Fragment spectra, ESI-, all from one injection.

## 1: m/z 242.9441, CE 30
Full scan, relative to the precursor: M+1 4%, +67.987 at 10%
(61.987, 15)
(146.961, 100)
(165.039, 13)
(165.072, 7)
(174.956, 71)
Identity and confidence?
Likely inorganic or metal-containing ion. Elutes at 498 s.

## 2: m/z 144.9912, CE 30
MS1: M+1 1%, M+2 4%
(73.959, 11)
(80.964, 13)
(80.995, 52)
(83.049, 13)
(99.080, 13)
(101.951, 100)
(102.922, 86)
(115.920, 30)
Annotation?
Likely inorganic or metal-containing ion. Elutes at 499 s.

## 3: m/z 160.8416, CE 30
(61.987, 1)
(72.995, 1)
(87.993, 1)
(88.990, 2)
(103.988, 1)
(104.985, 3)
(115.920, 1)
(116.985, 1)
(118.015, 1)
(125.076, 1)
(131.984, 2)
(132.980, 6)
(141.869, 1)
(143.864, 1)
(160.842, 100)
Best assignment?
Likely inorganic or metal-containing ion. Elutes at 499 s.

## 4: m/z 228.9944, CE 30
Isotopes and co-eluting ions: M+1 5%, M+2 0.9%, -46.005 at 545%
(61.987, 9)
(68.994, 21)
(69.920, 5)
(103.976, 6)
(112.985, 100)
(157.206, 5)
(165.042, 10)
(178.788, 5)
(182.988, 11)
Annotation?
The ion is C4H3F6O4-. This scan alone may not settle the call. Elutes at 499 s.

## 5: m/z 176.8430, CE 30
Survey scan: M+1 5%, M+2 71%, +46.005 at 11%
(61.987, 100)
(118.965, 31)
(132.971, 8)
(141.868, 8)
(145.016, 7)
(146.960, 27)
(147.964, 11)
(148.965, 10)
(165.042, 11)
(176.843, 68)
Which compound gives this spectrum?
Likely inorganic or metal-containing ion. Elutes at 500 s.

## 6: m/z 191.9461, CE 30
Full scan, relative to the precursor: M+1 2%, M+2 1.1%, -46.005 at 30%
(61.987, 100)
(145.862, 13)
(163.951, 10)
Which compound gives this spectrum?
Likely inorganic or metal-containing ion. Elutes at 501 s.

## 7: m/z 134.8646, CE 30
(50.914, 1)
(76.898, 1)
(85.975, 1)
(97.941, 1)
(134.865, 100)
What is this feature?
Likely inorganic or metal-containing ion. Elutes at 501 s.

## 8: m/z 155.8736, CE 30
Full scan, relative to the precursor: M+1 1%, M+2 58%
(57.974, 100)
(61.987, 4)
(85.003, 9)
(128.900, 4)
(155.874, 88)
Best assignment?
Likely inorganic or metal-containing ion. Elutes at 501 s.

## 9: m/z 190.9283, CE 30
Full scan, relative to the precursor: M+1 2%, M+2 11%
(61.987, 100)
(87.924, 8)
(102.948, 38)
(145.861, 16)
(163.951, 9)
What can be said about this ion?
Likely inorganic or metal-containing ion. Elutes at 501 s.

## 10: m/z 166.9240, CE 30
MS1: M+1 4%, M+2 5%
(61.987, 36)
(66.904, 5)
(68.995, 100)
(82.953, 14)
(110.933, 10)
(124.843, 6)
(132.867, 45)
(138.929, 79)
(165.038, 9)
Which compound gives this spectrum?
Likely inorganic or metal-containing ion. Elutes at 501 s.

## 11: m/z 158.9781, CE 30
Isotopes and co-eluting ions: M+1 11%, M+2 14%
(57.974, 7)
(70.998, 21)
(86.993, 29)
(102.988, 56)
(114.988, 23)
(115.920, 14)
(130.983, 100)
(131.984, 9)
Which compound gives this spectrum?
Neutral losses: CO to 130.983, CO2 to 114.988. Elutes at 502 s.

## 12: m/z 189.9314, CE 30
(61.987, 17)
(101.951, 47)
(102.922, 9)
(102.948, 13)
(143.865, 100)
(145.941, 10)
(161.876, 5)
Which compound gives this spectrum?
Likely inorganic or metal-containing ion. The spectrum may be mixed. Elutes at 502 s.

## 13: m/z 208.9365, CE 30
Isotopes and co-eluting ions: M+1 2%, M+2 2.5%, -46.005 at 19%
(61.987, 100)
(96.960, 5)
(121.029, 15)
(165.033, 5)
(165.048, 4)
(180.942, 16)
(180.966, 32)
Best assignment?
Likely inorganic or metal-containing ion. Elutes at 502 s.

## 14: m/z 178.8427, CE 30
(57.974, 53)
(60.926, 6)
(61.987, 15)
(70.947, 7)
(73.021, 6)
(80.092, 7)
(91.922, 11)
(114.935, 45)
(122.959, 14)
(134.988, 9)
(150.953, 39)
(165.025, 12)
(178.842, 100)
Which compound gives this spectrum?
Likely inorganic or metal-containing ion. The spectrum may be mixed. Elutes at 502 s.

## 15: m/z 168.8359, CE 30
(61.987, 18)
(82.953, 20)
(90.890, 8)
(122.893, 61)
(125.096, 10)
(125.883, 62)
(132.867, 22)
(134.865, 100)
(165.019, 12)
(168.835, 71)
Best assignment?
Likely inorganic or metal-containing ion. Elutes at 503 s.

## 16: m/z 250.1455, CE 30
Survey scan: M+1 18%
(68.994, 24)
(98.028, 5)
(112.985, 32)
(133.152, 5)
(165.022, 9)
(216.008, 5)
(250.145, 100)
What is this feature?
Ion formula probably C14H20NO3-. This scan alone may not settle the call. Elutes at 503 s.

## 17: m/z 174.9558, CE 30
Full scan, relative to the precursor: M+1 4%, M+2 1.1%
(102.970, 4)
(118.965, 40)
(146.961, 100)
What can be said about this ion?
Likely inorganic or metal-containing ion. Elutes at 503 s.

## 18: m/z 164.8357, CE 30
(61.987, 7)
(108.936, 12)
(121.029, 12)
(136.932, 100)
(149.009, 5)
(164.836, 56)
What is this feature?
Likely inorganic or metal-containing ion. The spectrum may be mixed. Elutes at 503 s.

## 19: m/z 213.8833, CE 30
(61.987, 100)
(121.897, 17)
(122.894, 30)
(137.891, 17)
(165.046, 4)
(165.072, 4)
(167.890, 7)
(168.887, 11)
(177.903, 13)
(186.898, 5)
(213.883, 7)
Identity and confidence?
Likely inorganic or metal-containing ion. Elutes at 503 s.

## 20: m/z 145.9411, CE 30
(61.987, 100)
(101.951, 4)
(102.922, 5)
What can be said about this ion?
Likely inorganic or metal-containing ion. The spectrum may be mixed. Elutes at 504 s.

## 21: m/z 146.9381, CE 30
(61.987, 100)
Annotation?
Likely inorganic or metal-containing ion. The spectrum may be mixed. Elutes at 504 s.

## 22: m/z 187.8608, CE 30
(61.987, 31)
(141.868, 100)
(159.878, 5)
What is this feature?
Likely inorganic or metal-containing ion. Elutes at 505 s.

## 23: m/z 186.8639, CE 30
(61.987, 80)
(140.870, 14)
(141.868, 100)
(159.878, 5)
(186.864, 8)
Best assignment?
Likely inorganic or metal-containing ion. Elutes at 505 s.

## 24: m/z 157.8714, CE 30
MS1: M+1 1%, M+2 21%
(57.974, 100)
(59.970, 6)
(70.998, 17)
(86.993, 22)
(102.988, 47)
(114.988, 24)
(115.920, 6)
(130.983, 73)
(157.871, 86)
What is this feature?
Likely inorganic or metal-containing ion. Elutes at 505 s.

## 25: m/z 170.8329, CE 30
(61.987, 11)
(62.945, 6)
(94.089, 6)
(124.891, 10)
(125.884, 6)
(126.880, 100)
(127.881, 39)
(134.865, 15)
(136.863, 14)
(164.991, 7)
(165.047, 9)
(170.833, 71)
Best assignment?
Likely inorganic or metal-containing ion. The spectrum may be mixed. Elutes at 505 s.

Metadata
Mass spectrometer: Thermo Q Exactive Orbitrap
Method: negative mode, reversed phase
Run type: pooled QC
This injection: material: Cultured cells; chromatography: Reversed phase; Acquity UPLC HSS T3 (150 x 2.1mm,1.8um)
Project: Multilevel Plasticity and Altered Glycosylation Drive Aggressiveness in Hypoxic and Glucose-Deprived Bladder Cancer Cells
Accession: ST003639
